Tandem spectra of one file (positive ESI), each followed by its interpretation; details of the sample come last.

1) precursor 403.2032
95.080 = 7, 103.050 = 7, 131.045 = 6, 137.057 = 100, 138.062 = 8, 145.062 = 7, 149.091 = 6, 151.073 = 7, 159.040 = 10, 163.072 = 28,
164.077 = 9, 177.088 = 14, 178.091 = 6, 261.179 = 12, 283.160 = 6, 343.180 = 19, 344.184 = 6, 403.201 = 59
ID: Neutral losses: C2H4O2 to 343.180. Small ions: 149.091 C5H13N2O3+. No formula scored well. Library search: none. It comes off at 9.3 min.

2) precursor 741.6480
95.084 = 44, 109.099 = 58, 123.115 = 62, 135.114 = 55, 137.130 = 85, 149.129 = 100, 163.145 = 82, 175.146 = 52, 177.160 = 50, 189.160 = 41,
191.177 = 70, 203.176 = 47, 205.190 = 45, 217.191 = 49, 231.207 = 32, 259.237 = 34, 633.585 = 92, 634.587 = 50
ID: No formula scored well. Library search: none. It comes off at 9.4 min.

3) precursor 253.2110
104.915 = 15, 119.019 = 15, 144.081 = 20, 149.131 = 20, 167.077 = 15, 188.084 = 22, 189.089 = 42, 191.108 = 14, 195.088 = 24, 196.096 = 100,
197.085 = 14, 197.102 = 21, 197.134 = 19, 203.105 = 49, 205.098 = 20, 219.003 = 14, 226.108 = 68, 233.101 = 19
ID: No formula scored well. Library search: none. It comes off at 9.5 min.

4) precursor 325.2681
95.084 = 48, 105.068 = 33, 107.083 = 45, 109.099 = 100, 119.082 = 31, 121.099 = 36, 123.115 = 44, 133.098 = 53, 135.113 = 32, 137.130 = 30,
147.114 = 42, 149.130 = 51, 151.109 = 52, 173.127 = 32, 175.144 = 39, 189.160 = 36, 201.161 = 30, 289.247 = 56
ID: Neutral losses: 2 H2O to 289.247. No formula scored well. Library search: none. It comes off at 9.7 min.

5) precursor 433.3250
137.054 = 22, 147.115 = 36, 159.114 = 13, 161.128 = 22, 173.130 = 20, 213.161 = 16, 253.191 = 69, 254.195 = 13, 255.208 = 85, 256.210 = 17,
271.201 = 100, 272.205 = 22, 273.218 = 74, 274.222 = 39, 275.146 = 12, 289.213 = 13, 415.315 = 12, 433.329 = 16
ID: Neutral losses: H2O to 415.315. No formula scored well. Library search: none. It comes off at 9.9 min.

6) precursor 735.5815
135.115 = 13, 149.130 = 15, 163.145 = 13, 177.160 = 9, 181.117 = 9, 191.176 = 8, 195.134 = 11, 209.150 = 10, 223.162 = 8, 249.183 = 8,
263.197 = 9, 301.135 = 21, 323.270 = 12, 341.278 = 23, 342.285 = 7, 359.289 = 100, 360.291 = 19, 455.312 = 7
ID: No formula scored well. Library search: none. It comes off at 10.0 min.

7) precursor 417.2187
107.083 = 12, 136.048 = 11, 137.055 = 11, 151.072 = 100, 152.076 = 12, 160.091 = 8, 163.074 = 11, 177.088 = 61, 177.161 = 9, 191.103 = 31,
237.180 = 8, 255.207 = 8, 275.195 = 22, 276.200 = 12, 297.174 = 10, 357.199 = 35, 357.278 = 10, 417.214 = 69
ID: Neutral losses: C2H4O2 to 357.199, C2H8NO4P to 276.200. No formula scored well. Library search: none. It comes off at 10.0 min.

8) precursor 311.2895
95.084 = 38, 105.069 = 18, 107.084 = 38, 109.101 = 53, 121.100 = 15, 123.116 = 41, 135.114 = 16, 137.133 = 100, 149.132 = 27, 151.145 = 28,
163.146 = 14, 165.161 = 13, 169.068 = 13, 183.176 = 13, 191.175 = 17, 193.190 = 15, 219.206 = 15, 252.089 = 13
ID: Small ions: 109.101 C8H13+. No formula scored well. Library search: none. It comes off at 10.1 min.

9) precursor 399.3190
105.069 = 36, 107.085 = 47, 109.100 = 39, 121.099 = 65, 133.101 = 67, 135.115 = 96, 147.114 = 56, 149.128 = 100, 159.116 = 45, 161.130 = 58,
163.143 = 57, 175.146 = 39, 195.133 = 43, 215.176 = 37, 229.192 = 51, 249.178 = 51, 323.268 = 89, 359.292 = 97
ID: Small ions: 133.101 C10H13+, 107.085 C8H11+. No formula scored well. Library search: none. It comes off at 10.1 min.

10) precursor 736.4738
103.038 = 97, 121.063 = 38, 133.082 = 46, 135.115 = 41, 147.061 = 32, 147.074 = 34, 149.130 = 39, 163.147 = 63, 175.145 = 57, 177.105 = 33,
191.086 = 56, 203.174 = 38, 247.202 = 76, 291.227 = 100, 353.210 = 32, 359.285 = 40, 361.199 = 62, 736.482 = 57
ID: Small ions: 103.038 C4H7O3+. No formula scored well. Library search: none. It comes off at 10.1 min.

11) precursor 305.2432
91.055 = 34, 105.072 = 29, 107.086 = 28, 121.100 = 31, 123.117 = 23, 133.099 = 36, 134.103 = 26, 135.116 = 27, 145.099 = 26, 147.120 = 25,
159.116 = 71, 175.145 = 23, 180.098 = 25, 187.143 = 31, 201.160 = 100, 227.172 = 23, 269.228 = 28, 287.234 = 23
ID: Neutral losses: H2O to 287.234. Small ions: 123.117 C9H15+, 91.055 C7H7+. Often a marker: 91.055 (benzyl or tropylium); isomers are possible. No formula scored well. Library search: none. It comes off at 10.5 min.

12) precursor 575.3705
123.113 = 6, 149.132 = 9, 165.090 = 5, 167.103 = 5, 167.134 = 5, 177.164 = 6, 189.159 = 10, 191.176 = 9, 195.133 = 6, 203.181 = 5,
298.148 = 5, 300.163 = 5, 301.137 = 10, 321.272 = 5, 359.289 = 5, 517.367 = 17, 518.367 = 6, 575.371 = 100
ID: Small ions: 149.132 C11H17+. No formula scored well. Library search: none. It comes off at 10.5 min.

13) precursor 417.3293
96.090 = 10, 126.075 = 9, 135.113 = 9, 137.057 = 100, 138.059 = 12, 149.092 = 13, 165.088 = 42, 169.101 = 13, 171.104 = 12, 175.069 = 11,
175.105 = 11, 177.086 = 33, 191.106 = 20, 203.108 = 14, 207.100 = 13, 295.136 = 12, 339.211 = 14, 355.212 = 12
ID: Small ions: 169.101 C13H13+. No formula scored well. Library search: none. It comes off at 10.8 min.

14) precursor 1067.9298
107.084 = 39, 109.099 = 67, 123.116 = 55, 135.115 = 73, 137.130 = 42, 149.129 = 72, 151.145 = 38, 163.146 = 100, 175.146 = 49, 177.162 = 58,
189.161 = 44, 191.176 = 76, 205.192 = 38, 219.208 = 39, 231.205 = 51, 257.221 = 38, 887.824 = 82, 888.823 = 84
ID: Small ions: 123.116 C9H15+. No formula scored well. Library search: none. It comes off at 10.9 min.

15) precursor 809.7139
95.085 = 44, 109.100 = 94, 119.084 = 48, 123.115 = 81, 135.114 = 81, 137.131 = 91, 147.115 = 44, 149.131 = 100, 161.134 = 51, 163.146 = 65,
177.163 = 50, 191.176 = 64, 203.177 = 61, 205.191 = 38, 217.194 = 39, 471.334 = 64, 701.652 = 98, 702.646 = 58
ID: No formula scored well. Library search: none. It comes off at 11.0 min.

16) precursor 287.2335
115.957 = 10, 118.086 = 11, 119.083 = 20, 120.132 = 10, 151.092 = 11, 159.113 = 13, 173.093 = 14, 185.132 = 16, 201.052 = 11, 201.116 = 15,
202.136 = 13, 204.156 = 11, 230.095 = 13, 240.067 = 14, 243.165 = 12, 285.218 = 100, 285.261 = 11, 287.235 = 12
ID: Small ions: 118.086 C5H12NO2+. Ranked ion formulas (unconfirmed): C15H31N2O3+, score 0.11. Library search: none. It comes off at 11.1 min.

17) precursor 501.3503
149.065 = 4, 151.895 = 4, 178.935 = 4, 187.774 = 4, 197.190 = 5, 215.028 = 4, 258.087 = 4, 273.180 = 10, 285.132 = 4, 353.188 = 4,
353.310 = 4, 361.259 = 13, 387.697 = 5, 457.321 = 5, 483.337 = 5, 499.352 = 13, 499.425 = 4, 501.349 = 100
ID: Neutral losses: H2O to 483.337. No formula scored well. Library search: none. It comes off at 11.3 min.

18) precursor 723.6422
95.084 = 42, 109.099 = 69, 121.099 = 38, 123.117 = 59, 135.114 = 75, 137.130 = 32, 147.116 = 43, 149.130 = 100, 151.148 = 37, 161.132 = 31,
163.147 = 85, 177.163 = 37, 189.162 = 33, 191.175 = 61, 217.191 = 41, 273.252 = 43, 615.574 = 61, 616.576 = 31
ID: Small ions: 151.148 C11H19+, 147.116 C11H15+, 123.117 C9H15+. No formula scored well. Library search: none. It comes off at 11.3 min.

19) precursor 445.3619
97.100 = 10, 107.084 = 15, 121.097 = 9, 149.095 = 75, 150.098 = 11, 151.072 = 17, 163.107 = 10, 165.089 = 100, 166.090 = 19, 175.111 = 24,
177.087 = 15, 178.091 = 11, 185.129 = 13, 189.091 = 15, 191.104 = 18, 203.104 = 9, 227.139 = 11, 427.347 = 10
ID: Small ions: 97.100 C7H13+. Ranked ion formulas (unconfirmed): C24H49N2O5+, score 0.60. Top candidate: [M+H]+ of C24H48N2O5. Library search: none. It comes off at 12.2 min.

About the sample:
The study covers: Homo sapiens, Rattus norvegicus
MS platform: maXis
Preparation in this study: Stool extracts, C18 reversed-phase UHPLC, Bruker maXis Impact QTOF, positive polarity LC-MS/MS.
Material: stool
Method: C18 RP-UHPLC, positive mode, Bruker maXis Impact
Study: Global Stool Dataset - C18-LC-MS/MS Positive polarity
